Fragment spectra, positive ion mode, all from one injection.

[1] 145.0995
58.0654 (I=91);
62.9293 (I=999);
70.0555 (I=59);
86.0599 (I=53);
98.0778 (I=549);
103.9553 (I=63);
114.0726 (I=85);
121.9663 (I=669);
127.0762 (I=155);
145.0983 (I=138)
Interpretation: No annotation. Elutes at 10.0 min. Collision energy 53.

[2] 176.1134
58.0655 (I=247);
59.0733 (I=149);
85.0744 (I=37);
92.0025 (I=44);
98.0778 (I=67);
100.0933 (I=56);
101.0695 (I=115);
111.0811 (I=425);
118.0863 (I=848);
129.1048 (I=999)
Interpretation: No confident match or formula. Elutes at 10.1 min. Collision energy 53.

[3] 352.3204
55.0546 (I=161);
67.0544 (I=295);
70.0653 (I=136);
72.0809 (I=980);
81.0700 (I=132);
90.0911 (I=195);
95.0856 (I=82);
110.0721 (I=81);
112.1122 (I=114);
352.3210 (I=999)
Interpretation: Tentatively 2-(dimethylamino)ethyl (9Z,12Z)-octadeca-9,12-dienoate, CCCCCC=CCC=CCCCCCCCC(=O)OCCN(C)C or a related isomer (C22H41NO2, [M+H]+). Class: Fatty Acyls. (p = 0.55). Elutes at 10.4 min. Collision energy 53.
Peaks:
- 55.0546 C4H7+
- 67.0544 C5H7+
- 70.0653 C4H8N+
- 72.0809 C4H10N+
- 81.0700 C6H9+
- 90.0911 C4H12NO+
- 95.0856 C7H11+
- 112.1122 C7H14N+
- 352.3210 precursor
Ranked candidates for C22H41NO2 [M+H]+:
- 2-(dimethylamino)ethyl (9Z,12Z)-octadeca-9,12-dienoate, CCCCCC=CCC=CCCCCCCCC(=O)OCCN(C)C 55%
- N-(1-hydroxybutan-2-yl)octadeca-9,12-dienamide, CCCCCC=CCC=CCCCCCCCC(=O)NC(CC)CO 5%
- not listed 40%

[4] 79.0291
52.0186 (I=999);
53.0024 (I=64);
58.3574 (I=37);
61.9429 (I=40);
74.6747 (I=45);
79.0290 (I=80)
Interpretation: Ion C4H3N2+, likely [M+H]+ of C4H2N2; structure open. (p = 0.73). Elutes at 10.4 min. Collision energy 53.
Peaks:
- 52.0186 C3H2N+
- 79.0290 precursor
Ranked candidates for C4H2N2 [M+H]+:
- fumaronitrile, N#CC=CC#N 12%
- not listed 88%

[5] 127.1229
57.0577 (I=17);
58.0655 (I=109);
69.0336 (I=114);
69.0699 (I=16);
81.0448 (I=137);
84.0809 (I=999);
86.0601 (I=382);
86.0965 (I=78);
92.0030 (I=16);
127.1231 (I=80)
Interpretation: Ion C7H15N2+, likely [M+H]+ of C7H14N2; structure open. (p = 0.71). Elutes at 10.5 min. Collision energy 53.
Peaks:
- 58.0655 C3H8N+
- 84.0809 C5H10N+
- 86.0965 C5H12N+
- 127.1231 precursor

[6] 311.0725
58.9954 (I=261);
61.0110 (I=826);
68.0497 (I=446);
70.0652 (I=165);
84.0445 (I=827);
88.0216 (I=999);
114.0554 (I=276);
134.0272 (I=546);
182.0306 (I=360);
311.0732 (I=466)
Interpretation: Ion C10H19N2O5S2+, likely [M+H]+ of C10H18N2O5S2; structure open. Class: Carboxylic acids and derivatives. (p = 0.85). Elutes at 10.5 min. Collision energy 53.
Peaks:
- 58.9954 C2H3S+
- 61.0110 C2H5S+
- 68.0497 C4H6N+
- 70.0652 C4H8N+
- 84.0445 C4H6NO+
- 88.0216 C3H6NS+
- 114.0554 C5H8NO2+
- 134.0272 C4H8NO2S+
- 182.0306 C5H12NO2S2+
- 311.0732 precursor
Ranked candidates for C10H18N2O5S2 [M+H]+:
- CSCSCC(NC(=O)CCC(N)C(=O)O)C(=O)O (in silico) 22%
- not listed 78%

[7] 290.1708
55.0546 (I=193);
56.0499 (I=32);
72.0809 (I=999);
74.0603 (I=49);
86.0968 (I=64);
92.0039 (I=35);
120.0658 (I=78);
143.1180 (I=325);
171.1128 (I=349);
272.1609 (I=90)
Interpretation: Tentatively Val-Ala-Thr, CC(NC(=O)C(N)C(C)C)C(=O)NC(C(=O)O)C(C)O or a related isomer (C12H23N3O5, [M+H]+). (p = 0.58). Elutes at 10.5 min. Collision energy 53.
Peaks:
- 55.0546 C4H7+
- 72.0809 C4H10N+
- 74.0603 C3H8NO+
- 86.0968 C5H12N+
- 120.0658 C4H10NO3+
- 143.1180 C7H15N2O+
- 171.1128 C8H15N2O2+
- 272.1609 C12H22N3O4+
Ranked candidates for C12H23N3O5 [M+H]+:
- Val-Ala-Thr, CC(NC(=O)C(N)C(C)C)C(=O)NC(C(=O)O)C(C)O 58%
- Ala-Val-Thr, CC(N)C(=O)NC(C(=O)NC(C(=O)O)C(C)O)C(C)C 3%
- not listed 39%

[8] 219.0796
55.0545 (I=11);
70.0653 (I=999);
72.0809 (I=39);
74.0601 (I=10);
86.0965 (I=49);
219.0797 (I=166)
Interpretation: [M+H]+ of C8H14N2O3S; probably prolylcysteine, O=C(O)C(CS)NC(=O)C1CCCN1 or a near isomer. Class: Carboxylic acids and derivatives. (p = 0.74). Elutes at 10.5 min. Collision energy 53.
Peaks:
- 70.0653 C4H8N+
- 86.0965 C5H12N+
- 219.0797 precursor
Ranked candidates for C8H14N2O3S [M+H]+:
- prolylcysteine, O=C(O)C(CS)NC(=O)C1CCCN1 74%
- not listed 26%

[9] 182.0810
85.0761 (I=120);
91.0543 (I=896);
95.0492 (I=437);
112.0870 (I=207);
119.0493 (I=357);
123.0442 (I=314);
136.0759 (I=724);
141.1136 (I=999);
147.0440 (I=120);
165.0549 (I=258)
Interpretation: Ion formula C9H12NO3+; adduct and structure open. Class: Carboxylic acids and derivatives. (p = 1.00). Elutes at 10.6 min. Collision energy 53.
Peaks:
- 91.0543 C7H7+
- 95.0492 C6H7O+
- 119.0493 C8H7O+
- 123.0442 C7H7O2+
- 136.0759 C8H10NO+
- 147.0440 C9H7O2+
- 165.0549 C9H9O3+

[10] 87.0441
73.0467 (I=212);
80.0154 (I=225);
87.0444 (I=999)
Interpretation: Ion formula C4H7O2+; adduct and structure open. Possibly formed in the source. Elutes at 10.8 min. Collision energy 53.

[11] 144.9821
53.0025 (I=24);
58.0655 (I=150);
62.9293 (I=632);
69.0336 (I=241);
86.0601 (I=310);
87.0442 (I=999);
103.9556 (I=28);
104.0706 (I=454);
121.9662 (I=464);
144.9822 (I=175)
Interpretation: Reads as inorganic or metal-containing ion. This scan alone may not settle the call. (p = 0.78). Elutes at 10.8 min. Collision energy 53.

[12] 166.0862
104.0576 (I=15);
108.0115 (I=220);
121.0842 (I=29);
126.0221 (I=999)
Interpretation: Ion formula probably C9H12NO2+. Some main peaks are unassigned, so the spectrum may be mixed. Elutes at 10.9 min. Collision energy 53.

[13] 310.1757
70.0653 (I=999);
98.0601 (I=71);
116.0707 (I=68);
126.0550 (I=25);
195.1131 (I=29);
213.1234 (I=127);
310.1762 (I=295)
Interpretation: [M+H]+ of C15H23N3O4; probably Pro-Pro-Pro, O=C(O)C1CCCN1C(=O)C1CCCN1C(=O)C1CCCN1 or a near isomer. Class: Polypeptides. (p = 0.79). Elutes at 11.0 min. Collision energy 53.
Peaks:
- 70.0653 C4H8N+
- 98.0601 C5H8NO+
- 116.0707 C5H10NO2+
- 213.1234 C10H17N2O3+
- 310.1762 precursor
Ranked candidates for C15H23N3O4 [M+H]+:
- Pro-Pro-Pro, O=C(O)C1CCCN1C(=O)C1CCCN1C(=O)C1CCCN1 79%
- not listed 21%

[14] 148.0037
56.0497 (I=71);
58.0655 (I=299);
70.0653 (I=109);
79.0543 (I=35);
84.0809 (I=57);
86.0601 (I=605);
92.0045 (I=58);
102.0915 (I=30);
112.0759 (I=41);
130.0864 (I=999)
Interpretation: Unassigned. Elutes at 11.0 min. Collision energy 53.

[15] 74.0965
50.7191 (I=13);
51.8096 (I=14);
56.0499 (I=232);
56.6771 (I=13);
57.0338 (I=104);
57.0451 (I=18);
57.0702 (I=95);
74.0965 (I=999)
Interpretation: Ion formula probably C4H12N+. Elutes at 11.1 min. Collision energy 53.

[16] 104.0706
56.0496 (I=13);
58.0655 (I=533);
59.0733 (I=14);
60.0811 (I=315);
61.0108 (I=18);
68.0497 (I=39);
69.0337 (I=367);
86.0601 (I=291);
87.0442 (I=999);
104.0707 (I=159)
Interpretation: Likely gamma-Aminobutyric acid, NCCCC(=O)O (C4H9NO2, [M+H]+). (p = 0.72). Elutes at 11.7 min. Collision energy 53.
Peaks:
- 58.0655 C3H8N+
- 60.0811 C3H10N+
- 69.0337 C4H5O+
- 86.0601 C4H8NO+
- 87.0442 C4H7O2+
- 104.0707 precursor
Ranked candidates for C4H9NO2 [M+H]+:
- gamma-Aminobutyric acid, NCCCC(=O)O 72%
- not listed 28%

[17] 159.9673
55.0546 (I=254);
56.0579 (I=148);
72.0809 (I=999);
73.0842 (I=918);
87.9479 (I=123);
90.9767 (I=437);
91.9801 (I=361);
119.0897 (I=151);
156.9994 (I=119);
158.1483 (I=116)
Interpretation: Unknown. Elutes at 11.7 min. Collision energy 53.

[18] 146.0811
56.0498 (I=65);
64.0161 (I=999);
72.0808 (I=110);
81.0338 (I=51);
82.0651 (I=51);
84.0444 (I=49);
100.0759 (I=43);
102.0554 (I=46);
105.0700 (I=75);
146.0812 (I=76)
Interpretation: Ion C6H12NO3+, likely [M+H]+ of C6H11NO3; structure open. (p = 0.72). Elutes at 11.9 min. Collision energy 53.
Peaks:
- 56.0498 C3H6N+
- 72.0808 C4H10N+
- 81.0338 C5H5O+
- 82.0651 C5H8N+
- 84.0444 C4H6NO+
- 100.0759 C5H10NO+
- 102.0554 C4H8NO2+
- 146.0812 precursor

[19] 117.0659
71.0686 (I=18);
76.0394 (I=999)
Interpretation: Ion formula C4H9N2O2+; adduct and structure open. Class: Carboxylic acids and derivatives. (p = 1.00). Elutes at 11.9 min. Collision energy 53.
Peaks:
- 76.0394 C2H6NO2+

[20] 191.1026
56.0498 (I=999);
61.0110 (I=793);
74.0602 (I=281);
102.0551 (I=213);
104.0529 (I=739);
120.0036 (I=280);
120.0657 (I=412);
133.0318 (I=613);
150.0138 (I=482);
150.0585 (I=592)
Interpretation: Ion C7H15N2O4+, likely [M+H]+ of C7H14N2O4; structure open. Some main peaks are unassigned, so the spectrum may be mixed. Elutes at 12.0 min. Collision energy 53.

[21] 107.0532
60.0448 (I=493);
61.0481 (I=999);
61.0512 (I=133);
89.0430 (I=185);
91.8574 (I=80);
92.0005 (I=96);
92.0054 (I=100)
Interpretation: Ion formula C3H8NO3+; adduct and structure open. The selected precursor is its M+1 isotope peak. Elutes at 12.1 min. Collision energy 53.

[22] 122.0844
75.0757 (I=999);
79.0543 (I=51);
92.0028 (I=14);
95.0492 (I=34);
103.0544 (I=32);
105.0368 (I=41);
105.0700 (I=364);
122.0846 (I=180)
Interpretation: By mass alone: 79.0543 C6H7+. Elutes at 12.1 min. Collision energy 53.

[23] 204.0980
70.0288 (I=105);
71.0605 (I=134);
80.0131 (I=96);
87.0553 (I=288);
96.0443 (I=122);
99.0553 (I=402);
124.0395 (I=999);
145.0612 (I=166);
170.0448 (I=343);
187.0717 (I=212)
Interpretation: Tentatively Asn-Ala, CC(NC(=O)C(N)CC(N)=O)C(=O)O or a related isomer (C7H13N3O4, [M+H]+). (p = 0.67). Elutes at 12.3 min. Collision energy 53.
Peaks:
- 70.0288 C3H4NO+
- 71.0605 C3H7N2+
- 80.0131 C4H2NO+
- 87.0553 C3H7N2O+
- 96.0443 C5H6NO+
- 99.0553 C4H7N2O+
- 124.0395 C6H6NO2+
- 145.0612 C5H9N2O3+
- 187.0717 C7H11N2O4+
Ranked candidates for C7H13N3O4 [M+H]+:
- Asn-Ala, CC(NC(=O)C(N)CC(N)=O)C(=O)O 67%
- not listed 33%

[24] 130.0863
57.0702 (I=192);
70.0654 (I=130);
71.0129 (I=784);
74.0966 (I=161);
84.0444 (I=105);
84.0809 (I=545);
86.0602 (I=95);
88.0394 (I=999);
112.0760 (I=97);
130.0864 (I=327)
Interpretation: Ion C6H12NO2+, likely [M+H]+ of C6H11NO2; structure open. (p = 0.86) The spectrum may be mixed. Elutes at 12.5 min. Collision energy 53.
Peaks:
- 57.0702 C4H9+
- 70.0654 C4H8N+
- 71.0129 C3H3O2+
- 74.0966 C4H12N+
- 84.0444 C4H6NO+
- 84.0809 C5H10N+
- 86.0602 C4H8NO+
- 88.0394 C3H6NO2+
- 112.0760 C6H10NO+
- 130.0864 precursor

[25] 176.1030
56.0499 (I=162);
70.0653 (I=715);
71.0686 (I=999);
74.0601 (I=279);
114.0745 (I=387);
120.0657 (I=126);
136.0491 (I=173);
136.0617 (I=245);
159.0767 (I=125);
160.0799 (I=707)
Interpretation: Ion formula C6H14N3O3+; adduct and structure open. Some main peaks are unassigned, so the spectrum may be mixed. Elutes at 12.6 min. Collision energy 53.

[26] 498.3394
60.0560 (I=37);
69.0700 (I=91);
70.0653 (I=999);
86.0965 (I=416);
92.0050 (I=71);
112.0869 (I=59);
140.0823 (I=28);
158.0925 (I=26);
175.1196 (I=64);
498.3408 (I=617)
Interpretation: Ion formula probably C23H44N7O5+. (p = 0.88). Elutes at 12.8 min. Collision energy 53.
Peaks:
- 69.0700 C5H9+
- 70.0653 C4H8N+
- 86.0965 C5H12N+
- 112.0869 C5H10N3+
- 175.1196 C6H15N4O2+
- 498.3408 precursor

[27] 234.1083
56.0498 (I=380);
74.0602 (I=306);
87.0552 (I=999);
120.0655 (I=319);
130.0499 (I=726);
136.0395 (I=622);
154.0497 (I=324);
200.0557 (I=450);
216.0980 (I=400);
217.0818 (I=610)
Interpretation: Tentatively Asn-Thr, CC(O)C(NC(=O)C(N)CC(N)=O)C(=O)O or a related isomer (C8H15N3O5, [M+H]+). Class: Carboxylic acids and derivatives. (p = 0.55). Elutes at 12.8 min. Collision energy 53.
Peaks:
- 56.0498 C3H6N+
- 74.0602 C3H8NO+
- 87.0552 C3H7N2O+
- 120.0655 C4H10NO3+
- 130.0499 C5H8NO3+
- 136.0395 C7H6NO2+
- 154.0497 C7H8NO3+
- 216.0980 C8H14N3O4+
- 217.0818 C8H13N2O5+
Ranked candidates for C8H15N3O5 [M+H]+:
- Asn-Thr, CC(O)C(NC(=O)C(N)CC(N)=O)C(=O)O 55%
- not listed 45%

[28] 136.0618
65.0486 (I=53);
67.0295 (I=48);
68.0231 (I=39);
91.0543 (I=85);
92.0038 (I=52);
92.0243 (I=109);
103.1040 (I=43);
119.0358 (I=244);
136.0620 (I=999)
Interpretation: Ion formula C5H6N5+; adduct and structure open. This scan alone may not settle the call. (p = 0.98) The spectrum may be mixed. Elutes at 12.8 min. Collision energy 53.
Peaks:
- 67.0295 C3H3N2+
- 92.0243 C4H2N3+
- 119.0358 C5H3N4+
- 136.0620 precursor

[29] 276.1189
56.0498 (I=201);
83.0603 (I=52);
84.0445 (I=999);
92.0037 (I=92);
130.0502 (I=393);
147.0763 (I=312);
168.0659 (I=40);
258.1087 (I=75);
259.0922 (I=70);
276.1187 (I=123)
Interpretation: [M+H]+ of C10H17N3O6; best candidate, uncertain: gamma-Glutamylglutamine, NC(=O)CCC(NC(=O)CCC(N)C(=O)O)C(=O)O. Class: Carboxylic acids and derivatives. (p = 0.70). Elutes at 12.9 min. Collision energy 53.
Peaks:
- 56.0498 C3H6N+
- 83.0603 C4H7N2+
- 84.0445 C4H6NO+
- 130.0502 C5H8NO3+
- 147.0763 C5H11N2O3+
- 168.0659 C8H10NO3+
- 258.1087 C10H16N3O5+
- 259.0922 C10H15N2O6+
- 276.1187 precursor
Ranked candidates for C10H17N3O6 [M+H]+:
- gamma-Glutamylglutamine, NC(=O)CCC(NC(=O)CCC(N)C(=O)O)C(=O)O 70%
- Gln-Glu, NC(=O)CCC(N)C(=O)NC(CCC(=O)O)C(=O)O 4%
- not listed 26%

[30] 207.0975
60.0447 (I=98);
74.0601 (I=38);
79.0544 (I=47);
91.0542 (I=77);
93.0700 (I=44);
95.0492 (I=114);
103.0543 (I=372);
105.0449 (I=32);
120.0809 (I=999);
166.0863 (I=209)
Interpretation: Ion formula probably C7H15N2O5+. Some main peaks are unassigned, so the spectrum may be mixed. Elutes at 13.0 min. Collision energy 53.

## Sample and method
Organism: Mus musculus
Acquired on: Thermo Q Exactive Orbitrap
Study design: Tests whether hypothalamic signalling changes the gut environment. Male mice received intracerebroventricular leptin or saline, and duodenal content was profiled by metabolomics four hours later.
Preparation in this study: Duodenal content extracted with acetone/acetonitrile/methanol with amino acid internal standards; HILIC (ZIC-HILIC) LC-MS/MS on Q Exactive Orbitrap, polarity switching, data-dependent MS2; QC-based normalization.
Sample: dose: 3 µg per mouse; material: duodenum intestinal content; time: 4 h after injection; treatment: intracerebroventricular leptin
Title: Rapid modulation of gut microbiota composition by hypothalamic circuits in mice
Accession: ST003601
